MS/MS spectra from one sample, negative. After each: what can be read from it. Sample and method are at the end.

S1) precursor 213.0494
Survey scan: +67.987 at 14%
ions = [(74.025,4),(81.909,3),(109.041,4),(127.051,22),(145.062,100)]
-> Unassigned. tR 10.8 min. Energy setting: 37.

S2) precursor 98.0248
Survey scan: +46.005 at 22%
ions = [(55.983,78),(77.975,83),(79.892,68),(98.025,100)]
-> Ion C4H4NO2-, likely [M-H]- of C4H5NO2; structure open. Much of the strong signal is not assigned to this ion. tR 10.8 min. Energy setting: 37.

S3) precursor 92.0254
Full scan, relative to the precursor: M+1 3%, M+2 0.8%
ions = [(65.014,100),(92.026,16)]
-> Ion C4H2N3-, likely [M-H]- of C4H3N3; structure open. Class: Organonitrogen compounds. Confidence 0.99. tR 10.8 min. Energy setting: 37.
Peaks:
  65.014 = C3HN2- loss of HCN
  92.026 = C4H2N3- (precursor)
Ranked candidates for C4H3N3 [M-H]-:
  2-(aminomethylidene)propanedinitrile, N#CC(C#N)=CN (29%)
  2-aminobut-2-enedinitrile, N#CC=C(N)C#N (5%)
  1H-pyrazole-4-carbonitrile, N#Cc1cn[nH]c1 (4%)
  something else (62%)

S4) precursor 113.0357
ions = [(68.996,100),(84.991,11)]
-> Ion C4H5N2O2-, likely [M-H]- of C4H6N2O2; structure open. Much of the strong signal is not assigned to this ion. The spectrum may be mixed. tR 10.9 min. Energy setting: 37.

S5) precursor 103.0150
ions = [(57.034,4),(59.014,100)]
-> Ion C2H3N2O3-, likely [M-H]- of C2H4N2O3; structure open. The spectrum may be mixed. tR 10.9 min. Energy setting: 37.

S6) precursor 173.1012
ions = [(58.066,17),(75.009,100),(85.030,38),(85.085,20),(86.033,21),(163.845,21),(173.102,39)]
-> Unknown. tR 10.9 min. Energy setting: 37.

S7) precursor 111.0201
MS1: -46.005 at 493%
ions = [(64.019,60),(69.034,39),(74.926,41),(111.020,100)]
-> The ion is C4H3N2O2-. tR 11.2 min. Energy setting: 37.

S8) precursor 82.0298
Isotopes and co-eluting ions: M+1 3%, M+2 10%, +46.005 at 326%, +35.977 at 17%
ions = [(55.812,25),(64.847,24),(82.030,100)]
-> The ion is C4H4NO-. Possibly formed in the source. tR 11.3 min. Energy setting: 37.

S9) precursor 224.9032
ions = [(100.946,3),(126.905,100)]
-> Reads as inorganic or metal-containing ion. Confidence 0.65. tR 11.3 min. Energy setting: 37.

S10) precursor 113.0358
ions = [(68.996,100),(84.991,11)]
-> Ion C4H5N2O2-, likely [M-H]- of C4H6N2O2; structure open. Much of the strong signal is not assigned to this ion. The spectrum may be mixed. tR 11.3 min. Energy setting: 37.

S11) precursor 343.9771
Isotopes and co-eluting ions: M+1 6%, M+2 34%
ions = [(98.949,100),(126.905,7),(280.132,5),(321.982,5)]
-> Reads as inorganic or metal-containing ion. Confidence 0.65. tR 11.3 min. Energy setting: 37.

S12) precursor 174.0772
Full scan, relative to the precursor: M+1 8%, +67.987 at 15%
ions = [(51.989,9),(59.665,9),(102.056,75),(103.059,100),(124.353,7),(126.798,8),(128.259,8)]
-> Ion C7H12NO4-, likely [M-H]- of C7H13NO4; structure open. Much of the strong signal is not assigned to this ion. tR 11.4 min. Energy setting: 37.

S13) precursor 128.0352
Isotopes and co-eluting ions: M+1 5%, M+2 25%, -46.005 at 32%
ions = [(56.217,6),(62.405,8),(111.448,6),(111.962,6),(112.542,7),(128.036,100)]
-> Tentative composition C5H6NO3-. Another ion of the same compound would help confirm this. tR 11.4 min. Energy setting: 37.

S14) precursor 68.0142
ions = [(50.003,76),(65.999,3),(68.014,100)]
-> Ion C3H2NO-, likely [M-H]- of C3H3NO; structure open. Confidence 0.89. tR 11.4 min. Energy setting: 37.
Peaks:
  50.003 = C3N- loss of H2O
  68.014 = C3H2NO- (precursor)
Ranked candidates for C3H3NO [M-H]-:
  Propiolamide, C#CC(N)=O (30%)
  2-aminocycloprop-2-en-1-one, Nc1cc1=O (17%)
  3-iminoprop-2-enal, N=C=CC=O (5%)
  something else (48%)

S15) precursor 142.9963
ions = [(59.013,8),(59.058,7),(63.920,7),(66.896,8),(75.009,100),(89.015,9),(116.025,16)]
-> Unknown. The spectrum may be mixed. tR 11.4 min. Energy setting: 37.

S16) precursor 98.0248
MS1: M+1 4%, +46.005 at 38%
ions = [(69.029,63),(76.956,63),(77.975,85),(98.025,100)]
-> Tentative composition C4H4NO2-. Much of the strong signal is not assigned to this ion. tR 11.4 min. Energy setting: 37.

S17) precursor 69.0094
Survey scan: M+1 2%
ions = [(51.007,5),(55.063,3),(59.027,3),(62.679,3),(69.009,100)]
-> Tentative composition C2HN2O-. tR 11.4 min. Energy setting: 37.

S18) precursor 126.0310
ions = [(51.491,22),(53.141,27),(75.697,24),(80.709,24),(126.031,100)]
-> Tentative composition C4H4N3O2-. Another ion of the same compound would help confirm this. tR 11.5 min. Energy setting: 37.

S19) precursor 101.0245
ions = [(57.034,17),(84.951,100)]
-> Ion C4H5O3-, likely [M-H]- of C4H6O3; structure open. The spectrum may be mixed. tR 11.6 min. Energy setting: 37.

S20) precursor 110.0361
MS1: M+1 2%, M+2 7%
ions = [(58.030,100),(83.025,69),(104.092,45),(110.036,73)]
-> Ion C4H4N3O-, likely [M-H]- of C4H5N3O; structure open. tR 11.6 min. Energy setting: 37.

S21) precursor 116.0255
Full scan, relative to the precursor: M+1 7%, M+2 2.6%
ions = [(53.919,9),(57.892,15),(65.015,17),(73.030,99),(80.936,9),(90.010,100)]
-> Tentative composition C6H2N3-. tR 11.7 min. Energy setting: 37.

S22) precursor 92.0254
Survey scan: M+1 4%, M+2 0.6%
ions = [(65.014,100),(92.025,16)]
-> The ion is C4H2N3-. Possibly formed in the source. Confidence 1.00. tR 11.7 min. Energy setting: 37.
Peaks:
  65.014 = C3HN2- loss of HCN
  92.025 = C4H2N3- (precursor)

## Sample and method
Species: Mus musculus
Instrument: Thermo Q Exactive Plus Orbitrap
Study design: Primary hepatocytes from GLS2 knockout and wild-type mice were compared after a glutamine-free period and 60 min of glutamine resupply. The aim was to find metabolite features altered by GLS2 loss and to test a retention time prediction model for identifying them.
Time: 60 min after glutamine
Genotype: GLS2 knockout
Material: primary hepatocytes
Treatment: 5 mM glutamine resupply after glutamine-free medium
Sample metadata: chromatography: Other; HILICpak VT50 2D column (150 mm x 2.0 mm, 5 µm particle size, Shodex, Japan)
Data set: GLS2KO vs WT mouse hepatocytes
Repository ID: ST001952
